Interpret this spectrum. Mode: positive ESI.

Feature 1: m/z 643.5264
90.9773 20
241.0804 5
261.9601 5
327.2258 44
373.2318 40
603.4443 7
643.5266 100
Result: Tentative composition C41H71O5+. A better scan would help confirm this. Some main peaks are unassigned, so the spectrum may be mixed. RT = 388 s

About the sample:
Sample origin: Homo sapiens
Instrument: Q Exactive
Preparation in this study: C18 reversed-phase UHPLC on a Thermo Q Exactive, positive polarity LC-MS/MS acquisition.
Sample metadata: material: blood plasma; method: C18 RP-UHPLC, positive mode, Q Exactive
Dataset: ONR HumanStudy
MassIVE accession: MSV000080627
